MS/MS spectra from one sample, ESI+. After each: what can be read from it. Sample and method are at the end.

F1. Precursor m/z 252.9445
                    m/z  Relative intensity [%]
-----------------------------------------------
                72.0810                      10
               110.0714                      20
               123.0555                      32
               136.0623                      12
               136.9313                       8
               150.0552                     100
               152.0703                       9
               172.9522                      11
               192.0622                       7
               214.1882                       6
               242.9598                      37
Reads as inorganic or metal-containing ion. A better scan would help confirm this. Confidence 0.78. Eluted at 0.3 min.

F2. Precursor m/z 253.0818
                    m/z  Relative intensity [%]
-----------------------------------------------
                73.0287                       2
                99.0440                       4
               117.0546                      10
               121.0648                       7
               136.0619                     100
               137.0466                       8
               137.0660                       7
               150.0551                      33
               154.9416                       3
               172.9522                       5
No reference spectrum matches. Formula: undetermined. Small ions: 136.0619 C5H6N5+, 121.0648 C8H9O+, 117.0546 C5H9O3+. Possible markers: 136.0619 (protonated adenine). Eluted at 0.4 min.

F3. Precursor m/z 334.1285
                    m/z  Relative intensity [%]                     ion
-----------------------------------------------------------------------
                74.0578                       4
                90.8617                       4
                94.0314                       4
               107.0490                       9                C7H7O+
               133.0650                      17                C9H9O+
               145.0649                       6               C10H9O+
               161.0601                       5              C10H9O2+
               187.0752                       7             C12H11O2+
               205.0850                       4
               206.9693                       5
               207.0798                       5              C15H11O+
               222.9348                       5
               225.0913                      68             C15H13O2+
               226.0950                       6
               253.0860                      61             C16H13O3+
               254.0906                       6
               257.0810                      15             C15H13O4+
               271.0689                       7
               271.0967                     100             C16H15O4+
               272.0994                      10
               281.1177                      14
               299.0921                      55             C17H15O5+
               300.0953                       8
C17H20NO6+; most likely C17H16O6 as [M+NH4]+. No structure assigned. Confidence 0.73. Eluted at 3.2 min.

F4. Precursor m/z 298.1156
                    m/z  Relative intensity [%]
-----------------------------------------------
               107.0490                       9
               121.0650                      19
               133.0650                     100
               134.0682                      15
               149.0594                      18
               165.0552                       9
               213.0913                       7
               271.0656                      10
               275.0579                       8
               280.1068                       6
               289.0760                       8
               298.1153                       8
C18H17O4+; most likely C18H16O4 as [M+H]+. No structure assigned. The selected precursor is its M+1 isotope peak. Confidence 0.72. Eluted at 3.6 min.

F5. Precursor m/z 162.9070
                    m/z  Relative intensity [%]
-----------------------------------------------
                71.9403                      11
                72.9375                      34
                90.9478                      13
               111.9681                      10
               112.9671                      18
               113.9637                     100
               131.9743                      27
Reads as inorganic or metal-containing ion. Confidence 0.80. Eluted at 8.1 min.

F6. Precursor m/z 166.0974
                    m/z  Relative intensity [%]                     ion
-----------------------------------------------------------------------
                83.0606                       9               C4H7N2+
                84.0445                       5               C4H6NO+
               107.0608                       7               C6H7N2+
               115.9640                       8
               116.9724                       3
               123.0915                       4
               124.0870                     100              C6H10N3+
               125.0709                      10              C6H9N2O+
               125.0823                       6
               125.0908                       3
               133.9749                       2
               148.0868                      11              C8H10N3+
               149.0715                      13              C8H9N2O+
               166.0975                      38 C8H12N3O+ (precursor)
C8H12N3O+; most likely C8H11N3O as [M+H]+. No structure assigned. Confidence 0.87. Eluted at 11.8 min.
Candidates for C8H11N3O [M+H]+, with the chance of each: N-(2,5-dimethylpyrimidin-4-yl)acetamide, CC(=O)Nc1nc(C)ncc1C (in silico): 9%; CC(=O)Nc1cnc(C)nc1C (in silico): 4%; CC(=O)Nc1nc(C)cnc1C (in silico): 4%; other: 83%

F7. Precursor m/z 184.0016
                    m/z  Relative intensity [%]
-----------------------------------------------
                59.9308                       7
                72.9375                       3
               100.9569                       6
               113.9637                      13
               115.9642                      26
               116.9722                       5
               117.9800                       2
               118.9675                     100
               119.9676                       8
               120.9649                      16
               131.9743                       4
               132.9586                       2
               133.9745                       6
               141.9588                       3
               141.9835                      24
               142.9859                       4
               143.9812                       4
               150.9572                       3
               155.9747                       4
Reads as inorganic or metal-containing ion. Confidence 0.80. Eluted at 11.9 min.

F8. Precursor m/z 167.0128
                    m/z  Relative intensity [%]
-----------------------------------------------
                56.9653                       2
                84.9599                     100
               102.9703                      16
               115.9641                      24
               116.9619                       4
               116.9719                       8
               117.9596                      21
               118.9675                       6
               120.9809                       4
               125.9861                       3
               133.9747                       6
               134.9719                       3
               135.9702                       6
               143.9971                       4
Reads as inorganic or metal-containing ion. Confidence 0.80. Eluted at 12.0 min.

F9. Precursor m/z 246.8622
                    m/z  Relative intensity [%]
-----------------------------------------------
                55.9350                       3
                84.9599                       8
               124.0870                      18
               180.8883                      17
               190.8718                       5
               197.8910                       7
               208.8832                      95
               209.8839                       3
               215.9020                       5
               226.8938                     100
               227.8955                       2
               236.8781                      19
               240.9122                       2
Reads as inorganic or metal-containing ion. Confidence 0.80. Eluted at 12.0 min.

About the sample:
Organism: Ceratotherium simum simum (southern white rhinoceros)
Acquired on: Q Exactive
Sample metadata: setting: zoo; sex: female; extract: methanol-water (1:1); health: healthy; material: feces; latitude and longitude as deposited: 32.88 N, 117.23 W; method: C18 reverse phase, positive ESI, Q Exactive
Project: SD Zoo - Rhino fecal samples 2019
MassIVE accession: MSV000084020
